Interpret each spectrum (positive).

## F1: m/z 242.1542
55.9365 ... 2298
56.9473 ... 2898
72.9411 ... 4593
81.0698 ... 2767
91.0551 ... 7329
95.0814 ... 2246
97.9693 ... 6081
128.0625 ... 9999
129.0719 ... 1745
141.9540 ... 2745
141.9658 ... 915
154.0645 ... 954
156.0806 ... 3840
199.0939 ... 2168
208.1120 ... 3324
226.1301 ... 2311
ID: Fragments with one fitting formula: 156.0806 C11H10N+, 91.0551 C7H7+, 81.0698 C6H9+. Possible markers: 91.0551 (benzyl or tropylium). No confident formula. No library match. Observed at 1351 s.

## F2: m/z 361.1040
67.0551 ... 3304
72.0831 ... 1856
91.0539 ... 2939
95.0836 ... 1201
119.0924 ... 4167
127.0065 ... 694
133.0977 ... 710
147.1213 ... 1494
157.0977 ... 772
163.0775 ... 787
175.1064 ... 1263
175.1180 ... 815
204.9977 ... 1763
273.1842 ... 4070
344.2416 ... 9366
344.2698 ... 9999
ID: Fragments with one fitting formula: 91.0539 C7H7+, 67.0551 C5H7+. Possible markers: 91.0539 (benzyl or tropylium). No confident formula. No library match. Observed at 1360 s.

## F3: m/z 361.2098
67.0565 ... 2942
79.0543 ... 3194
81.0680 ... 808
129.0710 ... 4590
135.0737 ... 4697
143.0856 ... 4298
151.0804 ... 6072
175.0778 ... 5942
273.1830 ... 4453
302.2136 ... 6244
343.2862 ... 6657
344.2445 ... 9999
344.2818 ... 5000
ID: Fragments with one fitting formula: 143.0856 C11H11+, 129.0710 C10H9+, 79.0543 C6H7+. No confident formula. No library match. Observed at 1359 s.

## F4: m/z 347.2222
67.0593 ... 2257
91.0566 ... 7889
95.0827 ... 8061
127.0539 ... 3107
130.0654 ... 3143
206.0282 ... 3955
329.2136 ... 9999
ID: Neutral losses: H2O to 329.2136. Fragments with one fitting formula: 130.0654 C9H8N+, 127.0539 C10H7+. Possible markers: 130.0654 (indole methylene). No confident formula. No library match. Observed at 1333 s.

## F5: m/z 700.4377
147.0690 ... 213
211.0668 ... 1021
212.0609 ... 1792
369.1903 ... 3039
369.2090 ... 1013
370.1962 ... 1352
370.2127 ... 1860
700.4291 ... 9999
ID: Candidate ion formulas, none certain: C33H67NO12P+ (score 0.11, explains 100%). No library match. Observed at 1339 s.

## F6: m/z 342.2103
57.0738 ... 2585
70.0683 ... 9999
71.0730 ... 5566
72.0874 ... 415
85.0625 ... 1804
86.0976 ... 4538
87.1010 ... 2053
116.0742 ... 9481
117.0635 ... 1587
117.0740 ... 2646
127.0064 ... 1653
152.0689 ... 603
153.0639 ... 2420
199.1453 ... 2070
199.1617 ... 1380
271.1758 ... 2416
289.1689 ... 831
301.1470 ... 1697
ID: Tentative composition C17H29N2O5+. What was isolated is the M+1 isotope of that ion. Observed at 1340 s.

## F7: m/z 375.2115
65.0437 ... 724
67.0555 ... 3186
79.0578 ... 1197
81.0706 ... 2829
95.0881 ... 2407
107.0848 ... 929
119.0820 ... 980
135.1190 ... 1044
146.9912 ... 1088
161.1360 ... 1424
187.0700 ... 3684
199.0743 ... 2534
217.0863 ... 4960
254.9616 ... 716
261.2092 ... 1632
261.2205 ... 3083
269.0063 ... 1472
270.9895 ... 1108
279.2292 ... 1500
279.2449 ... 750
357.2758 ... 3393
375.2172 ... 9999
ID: Fragments with one fitting formula: 81.0706 C6H9+, 67.0555 C5H7+. No confident formula. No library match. Observed at 1358 s.

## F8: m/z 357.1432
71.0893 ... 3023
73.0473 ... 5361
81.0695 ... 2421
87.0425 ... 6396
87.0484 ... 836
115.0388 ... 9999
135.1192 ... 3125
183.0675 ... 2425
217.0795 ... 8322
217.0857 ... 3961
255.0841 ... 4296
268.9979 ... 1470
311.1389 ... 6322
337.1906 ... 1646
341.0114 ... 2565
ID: Neutral losses: CH2O2 to 311.1389. Fragments with one fitting formula: 115.0388 C5H7O3+, 81.0695 C6H9+. No confident formula. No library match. Observed at 1341 s.

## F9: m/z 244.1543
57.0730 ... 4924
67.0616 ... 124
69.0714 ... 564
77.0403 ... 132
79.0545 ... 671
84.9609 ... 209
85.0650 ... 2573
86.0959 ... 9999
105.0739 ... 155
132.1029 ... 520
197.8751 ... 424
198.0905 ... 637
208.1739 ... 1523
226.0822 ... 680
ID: Tentative composition C12H22NO4+. This spectrum alone may not be enough to confirm it. Observed at 1353 s.
Peak assignments: 79.0545: C6H7+ | 85.0650: C5H9O+

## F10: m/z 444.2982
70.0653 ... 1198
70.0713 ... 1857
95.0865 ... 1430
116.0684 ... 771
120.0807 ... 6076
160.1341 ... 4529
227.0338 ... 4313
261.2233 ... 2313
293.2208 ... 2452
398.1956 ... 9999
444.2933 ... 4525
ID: Fragments with one fitting formula: 160.1341 C8H18NO2+, 120.0807 C8H10N+, 95.0865 C7H11+, 70.0653 C4H8N+. Possible markers: 120.0807 (phenylalanine immonium). No confident formula. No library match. Observed at 1341 s.

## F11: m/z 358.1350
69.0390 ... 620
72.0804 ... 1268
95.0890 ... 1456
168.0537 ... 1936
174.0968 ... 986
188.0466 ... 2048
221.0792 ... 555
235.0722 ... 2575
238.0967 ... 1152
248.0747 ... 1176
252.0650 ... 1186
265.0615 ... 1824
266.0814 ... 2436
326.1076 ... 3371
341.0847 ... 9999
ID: Tentative composition C20H21O6+. What was isolated is the M+1 isotope of that ion. Observed at 1361 s.

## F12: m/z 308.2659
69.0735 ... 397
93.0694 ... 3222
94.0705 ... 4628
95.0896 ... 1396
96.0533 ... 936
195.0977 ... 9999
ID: The ion is C20H35O2+. What was isolated is the M+1 isotope of that ion. Observed at 1350 s.

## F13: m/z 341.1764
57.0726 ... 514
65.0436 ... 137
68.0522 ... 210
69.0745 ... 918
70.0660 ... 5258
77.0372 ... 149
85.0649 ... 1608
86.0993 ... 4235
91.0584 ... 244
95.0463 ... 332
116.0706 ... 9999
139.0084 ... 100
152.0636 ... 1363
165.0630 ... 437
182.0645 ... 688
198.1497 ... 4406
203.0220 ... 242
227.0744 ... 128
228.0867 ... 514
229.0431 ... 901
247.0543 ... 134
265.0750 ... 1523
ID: Fragments with one fitting formula: 116.0706 C5H10NO2+, 70.0660 C4H8N+. Possible markers: 70.0660 (proline immonium). No confident formula. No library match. Observed at 1341 s.

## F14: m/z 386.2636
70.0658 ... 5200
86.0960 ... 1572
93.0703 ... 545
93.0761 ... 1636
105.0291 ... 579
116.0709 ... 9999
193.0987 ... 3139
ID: Tentative composition C19H36N3O5+. Observed at 1347 s.
Peak assignments: 70.0658: C4H8N+ | 86.0960: C5H12N+ | 93.0703: C7H9+ | 105.0291: C2H5N2O3+ | 116.0709: C5H10NO2+ | 193.0987: C10H13N2O2+

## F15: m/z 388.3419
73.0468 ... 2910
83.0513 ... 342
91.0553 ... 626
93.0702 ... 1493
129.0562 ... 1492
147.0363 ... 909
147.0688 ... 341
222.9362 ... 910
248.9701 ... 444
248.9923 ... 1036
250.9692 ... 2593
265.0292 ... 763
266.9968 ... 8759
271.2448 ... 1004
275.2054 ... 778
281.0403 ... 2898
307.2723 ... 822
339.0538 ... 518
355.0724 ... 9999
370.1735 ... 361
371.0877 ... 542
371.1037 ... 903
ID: Likely siloxane background ion. Observed at 1350 s.

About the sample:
Source given for the study: vinegar
Mass spectrometer: Agilent 5977B,  TripleTOF5600
This injection: material: commercial vinegar
Project: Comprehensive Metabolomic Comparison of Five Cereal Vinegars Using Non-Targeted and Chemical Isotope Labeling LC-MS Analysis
Keywords: GC-MS, LC-MS
